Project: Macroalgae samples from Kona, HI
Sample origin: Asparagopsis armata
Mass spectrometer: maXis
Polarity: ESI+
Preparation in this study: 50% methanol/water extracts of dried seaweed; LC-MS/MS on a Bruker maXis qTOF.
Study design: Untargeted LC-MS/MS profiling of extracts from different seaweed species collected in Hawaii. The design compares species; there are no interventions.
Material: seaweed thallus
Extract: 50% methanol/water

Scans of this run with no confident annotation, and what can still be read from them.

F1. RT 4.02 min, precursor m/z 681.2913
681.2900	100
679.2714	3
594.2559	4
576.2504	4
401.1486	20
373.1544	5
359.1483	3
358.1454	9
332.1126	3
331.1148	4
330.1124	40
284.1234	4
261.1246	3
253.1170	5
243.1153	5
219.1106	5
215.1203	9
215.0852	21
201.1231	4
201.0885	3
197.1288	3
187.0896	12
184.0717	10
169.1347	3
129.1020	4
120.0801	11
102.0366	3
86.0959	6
Low-mass fragments fit 120.0801 C8H10N+, 86.0959 C5H12N+. No confident formula. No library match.

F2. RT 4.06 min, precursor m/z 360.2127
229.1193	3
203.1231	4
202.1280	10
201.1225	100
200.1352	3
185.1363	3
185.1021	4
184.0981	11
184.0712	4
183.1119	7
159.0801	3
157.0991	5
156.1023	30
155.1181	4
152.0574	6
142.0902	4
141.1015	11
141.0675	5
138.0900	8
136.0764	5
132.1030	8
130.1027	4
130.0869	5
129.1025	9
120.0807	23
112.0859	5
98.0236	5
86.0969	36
Tentatively Asp-Leu-Ile, CCC(C)C(NC(=O)C(CC(C)C)NC(=O)C(N)CC(=O)O)C(=O)O or a related isomer (C16H29N3O6, [M+H]+). Class: Polypeptides. (p = 0.51).
Candidates for C16H29N3O6 [M+H]+, with the chance of each: 0.11 Asp-Ile-Ile, CCC(C)C(NC(=O)C(NC(=O)C(N)CC(=O)O)C(C)CC)C(=O)O; 0.08 Asp-Leu-Ile, CCC(C)C(NC(=O)C(CC(C)C)NC(=O)C(N)CC(=O)O)C(=O)O; 0.07 Asp-Leu-Leu, CC(C)CC(NC(=O)C(CC(C)C)NC(=O)C(N)CC(=O)O)C(=O)O; 0.07 Asp-Ile-Leu, CCC(C)C(NC(=O)C(N)CC(=O)O)C(=O)NC(CC(C)C)C(=O)O; 0.67 something else
Peaks: 201.1225 C9H17N2O3+; 183.1119 C9H15N2O2+; 156.1023 C8H14NO2+; 141.1015 C7H13N2O+; 136.0764 C8H10NO+; 130.0869 C6H12NO2+; 129.1025 C6H13N2O+; 120.0807 C8H10N+; 112.0859 C5H10N3+; 98.0236 C4H4NO2+; 86.0969 C5H12N+

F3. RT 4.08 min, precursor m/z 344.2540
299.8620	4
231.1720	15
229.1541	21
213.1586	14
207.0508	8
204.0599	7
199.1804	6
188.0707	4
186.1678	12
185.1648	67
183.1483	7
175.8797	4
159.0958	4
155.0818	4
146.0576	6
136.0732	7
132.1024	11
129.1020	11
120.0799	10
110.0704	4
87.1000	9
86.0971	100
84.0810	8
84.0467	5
Tentatively Leu-Val-Ile, CCC(C)C(NC(=O)C(NC(=O)C(N)CC(C)C)C(C)C)C(=O)O or a related isomer (C17H33N3O4, [M+H]+). (p = 0.51).
Peaks: 231.1720 C14H21N3+•; 229.1541 C11H21N2O3+; 199.1804 C11H23N2O+; 185.1648 C10H21N2O+; 183.1483 C10H19N2O+; 155.0818 C7H11N2O2+; 132.1024 C6H14NO2+; 129.1020 C6H13N2O+; 120.0799 C8H10N+; 110.0704 C5H8N3+; 86.0971 C5H12N+; 84.0810 C5H10N+

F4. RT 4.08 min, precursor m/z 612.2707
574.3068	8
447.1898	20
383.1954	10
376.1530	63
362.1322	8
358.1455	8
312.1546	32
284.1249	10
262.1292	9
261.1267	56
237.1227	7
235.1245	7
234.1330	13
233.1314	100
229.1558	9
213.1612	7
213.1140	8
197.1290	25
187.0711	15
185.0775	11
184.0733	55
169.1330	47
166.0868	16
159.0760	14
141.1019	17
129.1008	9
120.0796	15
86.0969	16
Low-mass fragments fit 166.0868 C9H12NO2+, 159.0760 C6H11N2O3+, 86.0969 C5H12N+. Candidate ion formulas, none certain: C35H38N3O7+, score 0.11. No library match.

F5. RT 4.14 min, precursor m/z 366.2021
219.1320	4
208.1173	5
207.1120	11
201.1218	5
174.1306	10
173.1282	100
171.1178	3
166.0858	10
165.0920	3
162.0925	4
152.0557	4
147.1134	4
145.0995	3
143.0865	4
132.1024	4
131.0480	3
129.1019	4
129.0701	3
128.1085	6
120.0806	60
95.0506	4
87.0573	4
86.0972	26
Tentatively Ser-Leu-Phe, CC(C)CC(NC(=O)C(N)CO)C(=O)NC(Cc1ccccc1)C(=O)O or a related isomer (C18H27N3O5, [M+H]+). Class: Polypeptides. (p = 0.52).
Candidates for C18H27N3O5 [M+H]+, with the chance of each: 0.26 Ser-Leu-Phe, CC(C)CC(NC(=O)C(N)CO)C(=O)NC(Cc1ccccc1)C(=O)O; 0.07 Ser-Ile-Phe, CCC(C)C(NC(=O)C(N)CO)C(=O)NC(Cc1ccccc1)C(=O)O; 0.67 something else
Peaks: 207.1120 C11H15N2O2+; 173.1282 C8H17N2O2+; 166.0858 C9H12NO2+; 152.0557 C4H10NO5+; 132.1024 C6H14NO2+; 120.0806 C8H10N+; 86.0972 C5H12N+

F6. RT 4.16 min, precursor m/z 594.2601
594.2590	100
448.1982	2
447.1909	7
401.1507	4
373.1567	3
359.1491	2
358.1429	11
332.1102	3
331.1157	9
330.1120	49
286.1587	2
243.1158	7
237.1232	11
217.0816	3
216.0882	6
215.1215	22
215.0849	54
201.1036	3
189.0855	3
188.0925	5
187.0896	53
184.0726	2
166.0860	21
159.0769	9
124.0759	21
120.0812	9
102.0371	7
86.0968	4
Best ion formula, uncertain: C27H40N5O8S+. This ion alone may not settle the call. (p = 0.53).
Peaks: 594.2590 C27H40N5O8S+ precursor; 358.1429 C15H24N3O5S+; 332.1102 C12H18N3O8+; 330.1120 C13H20N3O5S+; 237.1232 C12H17N2O3+; 217.0816 C8H13N2O5+; 215.1215 C10H19N2OS+; 187.0896 C8H15N2OS+; 166.0860 C9H12NO2+; 159.0769 C6H11N2O3+; 124.0759 C7H10NO+; 120.0812 C8H10N+; 102.0371 C4H8NS+; 86.0968 C5H12N+

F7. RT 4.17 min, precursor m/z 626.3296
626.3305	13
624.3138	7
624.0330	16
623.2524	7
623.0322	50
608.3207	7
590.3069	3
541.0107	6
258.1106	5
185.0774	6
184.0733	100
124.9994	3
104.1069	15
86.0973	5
Ion C28H53NO12P+, likely [M+H]+ of C28H52NO12P; structure open. (p = 0.86).
Peaks: 626.3305 C28H53NO12P+ precursor; 608.3207 C28H51NO11P+ (H2O lost); 258.1106 C8H21NO6P+; 184.0733 C5H15NO4P+; 104.1069 C5H14NO+; 86.0973 C5H12N+

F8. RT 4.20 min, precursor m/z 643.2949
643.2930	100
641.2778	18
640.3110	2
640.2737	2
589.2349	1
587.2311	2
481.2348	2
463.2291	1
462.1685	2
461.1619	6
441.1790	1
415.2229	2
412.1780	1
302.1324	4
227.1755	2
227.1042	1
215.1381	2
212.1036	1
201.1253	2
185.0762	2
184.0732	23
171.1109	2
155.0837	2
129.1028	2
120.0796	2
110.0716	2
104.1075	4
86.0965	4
Low-mass fragments fit 129.1028 C6H13N2O+, 104.1075 C5H14NO+, 86.0965 C5H12N+. No confident formula. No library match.

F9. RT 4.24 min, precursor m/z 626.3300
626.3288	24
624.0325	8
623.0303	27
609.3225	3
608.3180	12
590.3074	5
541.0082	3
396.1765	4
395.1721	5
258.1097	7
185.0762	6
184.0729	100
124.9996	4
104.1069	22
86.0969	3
Ion C28H53NO12P+, likely [M+H]+ of C28H52NO12P; structure open. (p = 0.87).
Peaks: 626.3288 C28H53NO12P+ precursor; 608.3180 C28H51NO11P+ (H2O lost); 590.3074 C28H49NO10P+ (2 H2O lost); 258.1097 C8H21NO6P+; 184.0729 C5H15NO4P+; 124.9996 C2H6O4P+; 104.1069 C5H14NO+

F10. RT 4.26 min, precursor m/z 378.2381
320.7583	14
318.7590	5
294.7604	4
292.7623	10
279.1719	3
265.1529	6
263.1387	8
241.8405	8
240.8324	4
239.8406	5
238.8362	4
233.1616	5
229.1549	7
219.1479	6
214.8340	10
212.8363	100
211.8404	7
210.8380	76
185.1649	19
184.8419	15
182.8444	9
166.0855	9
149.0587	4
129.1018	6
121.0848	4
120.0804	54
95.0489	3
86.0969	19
Low-mass fragments fit 120.0804 C8H10N+, 86.0969 C5H12N+. No confident formula. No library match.

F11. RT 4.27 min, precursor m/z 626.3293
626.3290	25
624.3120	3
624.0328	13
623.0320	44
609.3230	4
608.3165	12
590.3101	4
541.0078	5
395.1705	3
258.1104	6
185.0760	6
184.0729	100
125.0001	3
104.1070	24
Ion C28H53NO12P+, likely [M+H]+ of C28H52NO12P; structure open. (p = 0.87).
Peaks: 626.3290 C28H53NO12P+ precursor; 590.3101 C28H49NO10P+ (2 H2O lost); 258.1104 C8H21NO6P+; 184.0729 C5H15NO4P+; 104.1070 C5H14NO+

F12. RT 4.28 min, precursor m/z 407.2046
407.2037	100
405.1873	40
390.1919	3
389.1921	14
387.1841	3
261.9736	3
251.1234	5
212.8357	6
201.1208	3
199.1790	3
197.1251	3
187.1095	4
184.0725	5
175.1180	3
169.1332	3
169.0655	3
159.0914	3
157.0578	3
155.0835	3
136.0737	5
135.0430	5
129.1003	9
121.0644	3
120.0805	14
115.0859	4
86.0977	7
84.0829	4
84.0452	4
Low-mass fragments fit 159.0914 C10H11N2+, 120.0805 C8H10N+, 115.0859 C5H11N2O+. No confident formula. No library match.

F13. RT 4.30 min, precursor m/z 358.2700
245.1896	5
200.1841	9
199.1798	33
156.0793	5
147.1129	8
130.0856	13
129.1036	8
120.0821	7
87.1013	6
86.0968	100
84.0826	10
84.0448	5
Ion C18H36N3O4+, likely [M+H]+ of C18H35N3O4; structure open. (p = 0.94).
Candidates for C18H35N3O4 [M+H]+, with the chance of each: 0.15 Leu-leu-leu, CC(C)CC(N)C(=O)NC(CC(C)C)C(=O)NC(CC(C)C)C(=O)O; 0.04 Ile-Ile-Ile, CCC(C)C(N)C(=O)NC(C(=O)NC(C(=O)O)C(C)CC)C(C)CC; 0.81 something else
Peaks: 245.1896 C17H25O+; 199.1798 C11H23N2O+; 147.1129 C6H15N2O2+; 130.0856 C6H12NO2+; 86.0968 C5H12N+; 84.0448 C4H6NO+

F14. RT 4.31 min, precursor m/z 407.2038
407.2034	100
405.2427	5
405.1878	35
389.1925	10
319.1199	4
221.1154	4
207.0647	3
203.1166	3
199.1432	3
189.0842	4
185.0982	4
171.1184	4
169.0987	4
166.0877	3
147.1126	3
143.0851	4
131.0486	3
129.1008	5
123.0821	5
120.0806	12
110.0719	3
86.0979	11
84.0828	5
Precursor loses H2O to 389.1925. Low-mass fragments fit 147.1126 C6H15N2O2+, 143.0851 C11H11+, 120.0806 C8H10N+. No confident formula. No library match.

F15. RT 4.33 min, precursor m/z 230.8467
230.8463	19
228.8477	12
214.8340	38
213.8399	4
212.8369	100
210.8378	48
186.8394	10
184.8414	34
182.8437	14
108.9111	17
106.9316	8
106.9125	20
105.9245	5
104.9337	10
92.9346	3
Reads as inorganic or metal-containing ion. (p = 0.80)

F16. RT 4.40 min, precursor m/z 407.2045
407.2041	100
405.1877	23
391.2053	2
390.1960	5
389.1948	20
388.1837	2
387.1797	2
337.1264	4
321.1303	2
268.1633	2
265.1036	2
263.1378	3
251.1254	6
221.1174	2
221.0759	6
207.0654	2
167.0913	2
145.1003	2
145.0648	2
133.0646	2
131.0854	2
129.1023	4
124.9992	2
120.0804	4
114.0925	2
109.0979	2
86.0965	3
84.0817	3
Precursor loses H2O to 389.1948. Low-mass fragments fit 131.0854 C10H11+, 129.1023 C6H13N2O+, 120.0804 C8H10N+, 86.0965 C5H12N+. Candidate ion formulas, none certain: C18H27N6O5+, score 0.14. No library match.

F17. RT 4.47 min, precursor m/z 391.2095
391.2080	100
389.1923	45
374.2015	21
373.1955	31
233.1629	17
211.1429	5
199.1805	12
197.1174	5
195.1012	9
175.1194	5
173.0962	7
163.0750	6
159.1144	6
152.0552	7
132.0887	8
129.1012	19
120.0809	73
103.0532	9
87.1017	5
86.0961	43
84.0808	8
Low-mass fragments fit 120.0809 C8H10N+, 86.0961 C5H12N+, 84.0808 C5H10N+. No confident formula. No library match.

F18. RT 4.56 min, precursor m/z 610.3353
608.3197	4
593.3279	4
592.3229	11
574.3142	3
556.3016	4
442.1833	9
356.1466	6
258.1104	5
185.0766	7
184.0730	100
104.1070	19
Best ion formula, uncertain: C28H53NO11P+. (p = 0.75).
Candidates for C28H52NO11P [M+H]+, with the chance of each: 0.10 CCCCCC(O)C=CC1OC(O)CC(O)C1CC=CCCCC(=O)OC(CO)COP(=O)([O-])OCC[N+](C)(C)C (in silico); 0.90 something else
Peaks: 592.3229 C28H51NO10P+ (H2O lost); 442.1833 C17H33NO10P+; 356.1466 C13H27NO8P+; 258.1104 C8H21NO6P+; 184.0730 C5H15NO4P+; 104.1070 C5H14NO+

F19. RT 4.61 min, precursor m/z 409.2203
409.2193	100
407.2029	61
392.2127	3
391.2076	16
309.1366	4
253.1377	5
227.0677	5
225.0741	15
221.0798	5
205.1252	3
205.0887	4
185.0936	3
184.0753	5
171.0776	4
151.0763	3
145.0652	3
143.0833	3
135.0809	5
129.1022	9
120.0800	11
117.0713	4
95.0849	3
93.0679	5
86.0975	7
Low-mass fragments fit 135.0809 C9H11O+, 129.1022 C6H13N2O+. No confident formula. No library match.
